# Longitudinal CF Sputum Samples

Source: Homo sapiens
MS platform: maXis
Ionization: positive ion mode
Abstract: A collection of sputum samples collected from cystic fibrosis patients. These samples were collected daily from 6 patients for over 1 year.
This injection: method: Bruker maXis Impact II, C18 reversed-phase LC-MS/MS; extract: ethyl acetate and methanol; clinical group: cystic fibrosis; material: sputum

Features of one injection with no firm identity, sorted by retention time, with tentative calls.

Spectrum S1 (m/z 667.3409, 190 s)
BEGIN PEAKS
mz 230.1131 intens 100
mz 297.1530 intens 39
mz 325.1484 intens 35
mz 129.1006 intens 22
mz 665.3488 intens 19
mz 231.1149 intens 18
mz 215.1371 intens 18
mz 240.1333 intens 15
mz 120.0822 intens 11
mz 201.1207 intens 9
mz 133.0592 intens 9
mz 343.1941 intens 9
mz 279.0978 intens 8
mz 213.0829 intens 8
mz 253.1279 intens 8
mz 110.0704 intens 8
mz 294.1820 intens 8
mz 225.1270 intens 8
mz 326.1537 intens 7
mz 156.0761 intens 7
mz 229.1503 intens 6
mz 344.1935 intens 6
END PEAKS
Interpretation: Fragments with one fitting formula: 156.0761 C6H10N3O2+, 110.0704 C5H8N3+.

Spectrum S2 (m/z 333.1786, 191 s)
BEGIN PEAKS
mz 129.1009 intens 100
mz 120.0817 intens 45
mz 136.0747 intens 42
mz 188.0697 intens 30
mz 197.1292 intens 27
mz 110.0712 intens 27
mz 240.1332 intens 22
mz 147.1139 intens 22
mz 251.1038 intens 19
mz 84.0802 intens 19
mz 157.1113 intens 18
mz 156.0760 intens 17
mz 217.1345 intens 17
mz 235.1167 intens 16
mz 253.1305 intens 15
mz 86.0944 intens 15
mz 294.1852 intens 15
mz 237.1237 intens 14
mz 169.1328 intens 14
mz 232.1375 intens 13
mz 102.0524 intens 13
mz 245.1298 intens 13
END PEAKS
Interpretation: Fragments with one fitting formula: 156.0760 C6H10N3O2+, 84.0802 C5H10N+.

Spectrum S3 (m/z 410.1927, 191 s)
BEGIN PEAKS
mz 201.1223 intens 100 (C9H17N2O3+)
mz 136.0756 intens 64 (C8H10NO+)
mz 141.1018 intens 40 (C7H13N2O+)
mz 156.1024 intens 31 (C8H14NO2+)
mz 110.0709 intens 29 (C5H8N3+)
mz 129.1022 intens 27 (C6H13N2O+)
mz 182.0809 intens 21 (C9H12NO3+)
mz 86.0956 intens 17 (C5H12N+)
mz 251.0994 intens 16
mz 84.0801 intens 14 (C5H10N+)
mz 165.0515 intens 14
mz 183.1133 intens 13
mz 119.0494 intens 12 (C8H7O+)
mz 120.0816 intens 11
mz 233.0877 intens 11
mz 155.1163 intens 10
mz 195.1151 intens 9
mz 197.1242 intens 9
mz 206.0845 intens 9
mz 102.0529 intens 9
mz 184.0977 intens 8
mz 123.0401 intens 8 (C2H7N2O4+)
END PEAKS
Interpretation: Tentatively Leu-Asp-Tyr, CC(C)CC(N)C(=O)NC(CC(=O)O)C(=O)NC(Cc1ccc(O)cc1)C(=O)O or a related isomer (C19H27N3O7, [M+H]+).

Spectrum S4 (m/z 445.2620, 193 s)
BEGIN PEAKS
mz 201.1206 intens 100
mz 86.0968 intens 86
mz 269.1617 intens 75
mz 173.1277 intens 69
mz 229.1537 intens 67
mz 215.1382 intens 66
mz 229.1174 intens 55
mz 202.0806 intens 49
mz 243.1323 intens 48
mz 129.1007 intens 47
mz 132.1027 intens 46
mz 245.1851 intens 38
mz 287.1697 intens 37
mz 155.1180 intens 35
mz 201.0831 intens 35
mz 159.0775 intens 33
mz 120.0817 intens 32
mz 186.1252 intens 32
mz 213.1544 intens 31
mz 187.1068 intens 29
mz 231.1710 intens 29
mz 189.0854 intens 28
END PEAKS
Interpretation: Fragments with one fitting formula: 155.1180 C8H15N2O+, 86.0968 C5H12N+.

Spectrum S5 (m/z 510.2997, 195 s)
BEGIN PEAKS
mz 110.0696 intens 100
mz 223.1527 intens 68 (C10H23O5+)
mz 120.0795 intens 43 (C8H10N+)
mz 251.1499 intens 38 (C12H19N4O2+)
mz 201.1200 intens 29
mz 361.1974 intens 25 (C17H25N6O3+)
mz 136.0766 intens 24
mz 129.1019 intens 22 (C6H13N2O+)
mz 166.0859 intens 21 (C9H12NO2+)
mz 178.1337 intens 18 (C10H16N3+)
mz 263.1386 intens 17 (C14H19N2O3+)
mz 86.0945 intens 16
mz 252.1059 intens 14
mz 243.1339 intens 14
mz 202.0809 intens 14 (C7H12N3O4+)
mz 102.0558 intens 12
mz 129.0672 intens 12
mz 215.1377 intens 11 (C10H19N2O3+)
mz 249.0959 intens 11
mz 172.1111 intens 11 (C12H14N+)
mz 171.1127 intens 11 (C8H15N2O2+)
mz 230.0790 intens 11
END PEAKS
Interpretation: Ion C23H40N7O6+, likely [M+H]+ of C23H39N7O6; structure open.

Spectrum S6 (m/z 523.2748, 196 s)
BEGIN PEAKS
mz 293.1111 intens 100 (C14H17N2O5+)
mz 185.1644 intens 58 (C10H21N2O+)
mz 213.1567 intens 53
mz 203.1005 intens 46
mz 136.0751 intens 43 (C8H10NO+)
mz 185.1265 intens 42
mz 277.1172 intens 38 (C14H17N2O4+)
mz 247.1120 intens 37 (C18H15O+)
mz 201.1207 intens 36
mz 243.1336 intens 35 (C11H19N2O4+)
mz 129.1038 intens 31
mz 86.0951 intens 28
mz 229.1512 intens 25
mz 171.1106 intens 23
mz 157.1330 intens 21 (C8H17N2O+)
mz 143.1170 intens 21 (C7H15N2O+)
mz 120.0833 intens 21
mz 294.1161 intens 21
mz 345.1927 intens 20
mz 342.2033 intens 19
mz 311.1199 intens 17 (C9H19N4O8+)
mz 350.1748 intens 17 (C22H24NO3+)
END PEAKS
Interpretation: Ion C25H39N4O8+, likely [M+H]+ of C25H38N4O8; structure open. This scan alone may not settle the call.

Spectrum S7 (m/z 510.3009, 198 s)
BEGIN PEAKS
mz 223.1543 intens 100
mz 110.0702 intens 88 (C5H8N3+)
mz 251.1488 intens 70
mz 120.0804 intens 37 (C8H10N+)
mz 136.0749 intens 32 (C8H10NO+)
mz 178.1313 intens 26
mz 224.1555 intens 26
mz 242.1496 intens 25 (C11H20N3O3+)
mz 129.1035 intens 22
mz 361.2019 intens 21 (C22H25N4O+)
mz 215.1364 intens 21
mz 510.3041 intens 18 (C23H40N7O6+ precursor)
mz 229.1187 intens 17
mz 229.1549 intens 15 (C11H21N2O3+)
mz 172.1164 intens 15
mz 167.0807 intens 15 (C8H11N2O2+)
mz 217.1400 intens 15 (C7H17N6O2+)
mz 189.0961 intens 14
mz 252.1524 intens 14
mz 132.1010 intens 13 (C6H14NO2+)
mz 166.0851 intens 12 (C9H12NO2+)
mz 239.1129 intens 12 (C10H15N4O3+)
END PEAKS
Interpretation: Ion C23H40N7O6+, likely [M+H]+ of C23H39N7O6; structure open.

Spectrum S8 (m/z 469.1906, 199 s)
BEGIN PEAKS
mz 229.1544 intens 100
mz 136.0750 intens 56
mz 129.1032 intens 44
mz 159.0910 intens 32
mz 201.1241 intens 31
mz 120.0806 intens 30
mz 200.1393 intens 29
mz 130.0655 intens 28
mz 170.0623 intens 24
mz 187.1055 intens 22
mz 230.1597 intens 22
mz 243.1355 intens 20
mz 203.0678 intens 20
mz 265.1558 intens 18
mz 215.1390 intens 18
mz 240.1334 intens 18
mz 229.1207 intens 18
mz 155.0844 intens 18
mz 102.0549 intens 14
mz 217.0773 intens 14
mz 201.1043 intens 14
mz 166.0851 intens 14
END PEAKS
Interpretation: Fragments with one fitting formula: 159.0910 C10H11N2+, 155.0844 C12H11+, 130.0655 C9H8N+, 120.0806 C8H10N+, 102.0549 C4H8NO2+.
